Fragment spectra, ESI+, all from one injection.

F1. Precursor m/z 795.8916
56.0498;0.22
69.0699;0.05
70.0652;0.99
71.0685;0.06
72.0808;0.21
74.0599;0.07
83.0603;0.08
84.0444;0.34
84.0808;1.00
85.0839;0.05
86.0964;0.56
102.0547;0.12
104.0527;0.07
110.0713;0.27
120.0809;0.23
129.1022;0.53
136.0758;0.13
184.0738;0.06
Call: Small ions: 136.0758 C8H10NO+, 129.1022 C6H13N2O+, 120.0809 C8H10N+, 110.0713 C5H8N3+, 102.0547 C4H8NO2+, 86.0964 C5H12N+, 84.0808 C5H10N+, 84.0444 C4H6NO+, 83.0603 C4H7N2+, 74.0599 C3H8NO+, 72.0808 C4H10N+, 70.0652 C4H8N+, 56.0498 C3H6N+. Possible markers: 120.0809 (phenylalanine immonium), 110.0713 (histidine immonium), 84.0808 (lysine or pipecolate immonium). It comes off at 367 s.

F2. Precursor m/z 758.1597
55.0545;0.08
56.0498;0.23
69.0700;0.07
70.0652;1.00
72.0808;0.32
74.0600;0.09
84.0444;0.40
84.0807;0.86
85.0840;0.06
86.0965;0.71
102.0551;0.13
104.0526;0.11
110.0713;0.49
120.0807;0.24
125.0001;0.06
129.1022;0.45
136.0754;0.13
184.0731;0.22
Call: Small ions: 136.0754 C8H10NO+, 129.1022 C6H13N2O+, 120.0807 C8H10N+, 110.0713 C5H8N3+, 102.0551 C4H8NO2+, 86.0965 C5H12N+, 84.0807 C5H10N+, 84.0444 C4H6NO+, 74.0600 C3H8NO+, 72.0808 C4H10N+, 70.0652 C4H8N+, 69.0700 C5H9+, 56.0498 C3H6N+, 55.0545 C4H7+. Possible markers: 120.0807 (phenylalanine immonium), 110.0713 (histidine immonium), 84.0807 (lysine or pipecolate immonium). It comes off at 370 s.

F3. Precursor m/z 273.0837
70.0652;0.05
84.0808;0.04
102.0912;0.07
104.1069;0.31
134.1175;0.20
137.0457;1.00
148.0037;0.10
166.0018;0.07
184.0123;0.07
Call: Possibly a dimer of the ion at 137.0457. Small ions: 137.0457 C5H5N4O+, 134.1175 C6H16NO2+, 104.1069 C5H14NO+, 102.0912 C5H12NO+, 70.0652 C4H8N+. Possible markers: 104.1069 (choline). It comes off at 25 s.

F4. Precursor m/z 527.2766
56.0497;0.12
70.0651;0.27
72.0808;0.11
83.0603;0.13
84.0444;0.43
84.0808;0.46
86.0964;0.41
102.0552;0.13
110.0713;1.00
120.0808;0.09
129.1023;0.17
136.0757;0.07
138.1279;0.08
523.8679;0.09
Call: Small ions: 138.1279 C9H16N+, 136.0757 C8H10NO+, 129.1023 C6H13N2O+, 120.0808 C8H10N+, 110.0713 C5H8N3+, 102.0552 C4H8NO2+, 86.0964 C5H12N+, 84.0808 C5H10N+, 84.0444 C4H6NO+, 83.0603 C4H7N2+, 72.0808 C4H10N+, 70.0651 C4H8N+, 56.0497 C3H6N+. Possible markers: 110.0713 (histidine immonium), 86.0964 (leucine or isoleucine immonium), 84.0808 (lysine or pipecolate immonium). It comes off at 372 s.

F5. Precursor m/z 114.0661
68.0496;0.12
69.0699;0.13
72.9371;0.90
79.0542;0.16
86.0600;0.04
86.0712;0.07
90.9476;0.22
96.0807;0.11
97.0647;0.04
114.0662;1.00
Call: Best ion formula, uncertain: C4H8N3O+. It comes off at 450 s.

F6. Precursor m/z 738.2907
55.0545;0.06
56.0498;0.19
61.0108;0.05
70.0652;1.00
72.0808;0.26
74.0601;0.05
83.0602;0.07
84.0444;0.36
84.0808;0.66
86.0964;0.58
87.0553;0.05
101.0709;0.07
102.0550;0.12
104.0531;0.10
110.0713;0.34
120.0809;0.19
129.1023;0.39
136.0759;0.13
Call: Small ions: 136.0759 C8H10NO+, 129.1023 C6H13N2O+, 120.0809 C8H10N+, 110.0713 C5H8N3+, 102.0550 C4H8NO2+, 101.0709 C4H9N2O+, 87.0553 C3H7N2O+, 86.0964 C5H12N+, 84.0808 C5H10N+, 84.0444 C4H6NO+, 83.0602 C4H7N2+, 74.0601 C3H8NO+, 72.0808 C4H10N+, 70.0652 C4H8N+, 56.0498 C3H6N+, 55.0545 C4H7+. Possible markers: 120.0809 (phenylalanine immonium), 110.0713 (histidine immonium), 86.0964 (leucine or isoleucine immonium). It comes off at 164 s.

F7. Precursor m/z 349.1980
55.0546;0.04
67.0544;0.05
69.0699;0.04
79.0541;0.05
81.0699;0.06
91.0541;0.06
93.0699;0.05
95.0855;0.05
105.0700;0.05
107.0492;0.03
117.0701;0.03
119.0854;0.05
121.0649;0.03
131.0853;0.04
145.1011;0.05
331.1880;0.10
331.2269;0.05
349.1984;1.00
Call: Neutral losses: H2O to 331.1880. Small ions: 145.1011 C11H13+, 131.0853 C10H11+, 121.0649 C8H9O+, 119.0854 C9H11+, 117.0701 C9H9+, 107.0492 C7H7O+, 105.0700 C8H9+, 95.0855 C7H11+, 93.0699 C7H9+, 91.0541 C7H7+, 81.0699 C6H9+, 79.0541 C6H7+, 69.0699 C5H9+, 67.0544 C5H7+, 55.0546 C4H7+. Possible markers: 91.0541 (benzyl or tropylium). It comes off at 169 s.

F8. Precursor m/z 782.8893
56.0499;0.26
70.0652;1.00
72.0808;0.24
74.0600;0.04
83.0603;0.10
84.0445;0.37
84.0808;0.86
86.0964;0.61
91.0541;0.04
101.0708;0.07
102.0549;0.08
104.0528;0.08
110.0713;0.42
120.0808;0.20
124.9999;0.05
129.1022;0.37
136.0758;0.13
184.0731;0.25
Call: Small ions: 136.0758 C8H10NO+, 129.1022 C6H13N2O+, 120.0808 C8H10N+, 110.0713 C5H8N3+, 102.0549 C4H8NO2+, 101.0708 C4H9N2O+, 86.0964 C5H12N+, 84.0808 C5H10N+, 84.0445 C4H6NO+, 83.0603 C4H7N2+, 72.0808 C4H10N+, 70.0652 C4H8N+, 56.0499 C3H6N+. Possible markers: 120.0808 (phenylalanine immonium), 110.0713 (histidine immonium), 84.0808 (lysine or pipecolate immonium). It comes off at 374 s.

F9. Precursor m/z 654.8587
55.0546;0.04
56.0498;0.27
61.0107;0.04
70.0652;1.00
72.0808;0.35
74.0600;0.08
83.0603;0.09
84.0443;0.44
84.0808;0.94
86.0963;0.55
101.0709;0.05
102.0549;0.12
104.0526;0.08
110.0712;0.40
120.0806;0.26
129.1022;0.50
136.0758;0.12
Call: Small ions: 136.0758 C8H10NO+, 129.1022 C6H13N2O+, 120.0806 C8H10N+, 110.0712 C5H8N3+, 102.0549 C4H8NO2+, 86.0963 C5H12N+, 84.0808 C5H10N+, 84.0443 C4H6NO+, 83.0603 C4H7N2+, 74.0600 C3H8NO+, 72.0808 C4H10N+, 70.0652 C4H8N+, 56.0498 C3H6N+. Possible markers: 120.0806 (phenylalanine immonium), 110.0712 (histidine immonium), 86.0963 (leucine or isoleucine immonium). It comes off at 368 s.

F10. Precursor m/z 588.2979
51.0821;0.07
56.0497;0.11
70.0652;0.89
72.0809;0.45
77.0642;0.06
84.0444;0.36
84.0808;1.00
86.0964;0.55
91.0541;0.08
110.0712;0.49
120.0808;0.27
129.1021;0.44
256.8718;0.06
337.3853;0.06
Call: Small ions: 129.1021 C6H13N2O+, 120.0808 C8H10N+, 110.0712 C5H8N3+, 91.0541 C7H7+, 86.0964 C5H12N+, 84.0808 C5H10N+, 84.0444 C4H6NO+, 72.0809 C4H10N+, 70.0652 C4H8N+, 56.0497 C3H6N+. Possible markers: 120.0808 (phenylalanine immonium), 110.0712 (histidine immonium), 86.0964 (leucine or isoleucine immonium). It comes off at 366 s.

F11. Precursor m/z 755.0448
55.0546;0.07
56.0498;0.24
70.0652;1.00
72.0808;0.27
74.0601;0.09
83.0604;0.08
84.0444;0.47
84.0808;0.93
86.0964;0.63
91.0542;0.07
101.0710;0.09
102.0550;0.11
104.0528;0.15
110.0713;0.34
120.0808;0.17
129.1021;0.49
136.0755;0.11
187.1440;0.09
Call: Small ions: 136.0755 C8H10NO+, 129.1021 C6H13N2O+, 120.0808 C8H10N+, 110.0713 C5H8N3+, 102.0550 C4H8NO2+, 101.0710 C4H9N2O+, 91.0542 C7H7+, 86.0964 C5H12N+, 84.0808 C5H10N+, 84.0444 C4H6NO+, 83.0604 C4H7N2+, 74.0601 C3H8NO+, 72.0808 C4H10N+, 70.0652 C4H8N+, 56.0498 C3H6N+, 55.0546 C4H7+. Possible markers: 120.0808 (phenylalanine immonium), 110.0713 (histidine immonium), 86.0964 (leucine or isoleucine immonium). It comes off at 372 s.

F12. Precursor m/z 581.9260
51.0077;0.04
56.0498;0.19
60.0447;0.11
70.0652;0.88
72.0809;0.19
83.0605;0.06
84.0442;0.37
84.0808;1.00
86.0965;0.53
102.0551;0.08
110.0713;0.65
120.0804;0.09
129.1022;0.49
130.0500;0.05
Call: Small ions: 129.1022 C6H13N2O+, 120.0804 C8H10N+, 110.0713 C5H8N3+, 102.0551 C4H8NO2+, 86.0965 C5H12N+, 84.0808 C5H10N+, 84.0442 C4H6NO+, 83.0605 C4H7N2+, 72.0809 C4H10N+, 70.0652 C4H8N+, 60.0447 C2H6NO+, 56.0498 C3H6N+. Possible markers: 110.0713 (histidine immonium), 86.0965 (leucine or isoleucine immonium), 84.0808 (lysine or pipecolate immonium). Ranked ion formulas (unconfirmed): C11H15BrN5O14P2+ 0.16. It comes off at 374 s.

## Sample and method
Species: Mus musculus
MS platform: Q Exactive
Preparation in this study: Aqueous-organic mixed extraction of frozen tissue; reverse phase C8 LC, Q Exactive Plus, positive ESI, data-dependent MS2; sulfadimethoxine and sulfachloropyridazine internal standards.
Sample: material: large intestine tissue; setting: 5 cm from anus; method: reverse phase C8, positive ESI, Q Exactive Plus, ddMS2; health: healthy; treatment: uninfected control; time: 89 days post infection
Study: Mice GIMap Large-Intestine Positive
